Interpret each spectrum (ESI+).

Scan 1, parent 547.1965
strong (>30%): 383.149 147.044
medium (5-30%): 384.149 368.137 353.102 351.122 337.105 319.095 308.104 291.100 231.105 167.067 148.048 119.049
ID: C31H31O9+; most likely C31H30O9 as [M+H]+. No structure assigned. Retention 5.8 min.
Peaks:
119.049 C8H7O+
147.044 C9H7O2+
308.104 C19H16O4+•
351.122 C21H19O5+
353.102 C20H17O6+
383.149 C22H23O6+

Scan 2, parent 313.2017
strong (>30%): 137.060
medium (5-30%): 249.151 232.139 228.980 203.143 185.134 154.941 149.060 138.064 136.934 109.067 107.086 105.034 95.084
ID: Ion formula probably C17H29O5+. Retention 6.2 min.
Peaks:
105.034 C7H5O+
107.086 C8H11+
137.060 C8H9O2+
149.060 C9H9O2+
185.134 C14H17+
203.143 C14H19O+

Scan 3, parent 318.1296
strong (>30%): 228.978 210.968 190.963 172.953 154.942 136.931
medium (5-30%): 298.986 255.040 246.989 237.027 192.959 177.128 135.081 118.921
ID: Low-mass fragments fit 135.081 C9H11O+. Retention 6.6 min.

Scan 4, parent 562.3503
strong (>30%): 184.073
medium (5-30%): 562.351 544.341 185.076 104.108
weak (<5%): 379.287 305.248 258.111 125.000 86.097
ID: Likely the lipid PC 20:2 (C28H52NO8P, [M+H]+). Retention 6.9 min.
Peaks:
104.108 C5H14NO+
125.000 C2H6O4P+
184.073 C5H15NO4P+
544.341 C28H51NO7P+ loss of H2O
562.351 C28H53NO8P+ (precursor)

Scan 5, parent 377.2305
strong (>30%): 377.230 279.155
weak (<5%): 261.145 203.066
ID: Ion formula probably C20H34NaO5+. Another ion of the same compound would help confirm this. Retention 7.2 min.

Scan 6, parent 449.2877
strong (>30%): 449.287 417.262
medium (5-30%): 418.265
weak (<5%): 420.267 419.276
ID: Ion formula probably C24H42NaO6+. Retention 7.6 min.
Peaks:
417.262 C23H38NaO5+ loss of CH4O
419.276 C23H40NaO5+ loss of CH2O
449.287 C24H42NaO6+ (precursor)

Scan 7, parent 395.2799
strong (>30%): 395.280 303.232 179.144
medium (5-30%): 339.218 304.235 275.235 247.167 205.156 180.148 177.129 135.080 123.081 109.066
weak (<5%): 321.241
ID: Ion formula probably C23H39O5+. The call may need more than this one scan. Retention 7.7 min.
Peaks:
123.081 C8H11O+
135.080 C9H11O+
179.144 C12H19O+
303.232 C20H31O2+ loss of C3H8O3
339.218 C19H31O5+ loss of C4H8
395.280 C23H39O5+ (precursor)

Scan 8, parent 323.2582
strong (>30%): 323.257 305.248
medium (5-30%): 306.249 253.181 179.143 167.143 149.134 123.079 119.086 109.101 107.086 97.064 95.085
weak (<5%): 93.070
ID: C20H35O3+; most likely C20H34O3 as [M+H]+. No structure assigned. Retention 8.7 min.
Peaks:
93.070 C7H9+
95.085 C7H11+
97.064 C6H9O+
107.086 C8H11+
109.101 C8H13+
119.086 C9H11+
149.134 C11H17+
167.143 C11H19O+
179.143 C12H19O+
253.181 C15H25O3+ loss of C5H10
305.248 C20H33O2+ loss of H2O
323.257 C20H35O3+ (precursor)
Structure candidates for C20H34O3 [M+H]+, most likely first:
0.45 CCCCCc1oc(CCCCCCCCC(=O)O)c(C)c1C
0.07 9-(5-hexyl-3-methylfuran-2-yl)nonanoic acid, CCCCCCc1cc(C)c(CCCCCCCCC(=O)O)o1
0.03 CCCc1oc(CCCCCCCCCCC(=O)O)c(C)c1C
0.45 not listed

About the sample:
Source given for the study: food metagenome
Acquired on: maXis
Study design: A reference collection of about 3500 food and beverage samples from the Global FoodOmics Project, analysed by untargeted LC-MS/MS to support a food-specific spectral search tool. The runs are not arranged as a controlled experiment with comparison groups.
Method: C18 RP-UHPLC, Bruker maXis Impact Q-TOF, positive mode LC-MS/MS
Material: food and beverage
Extract: ethanol
Study: Global Foodomics dataset 3500
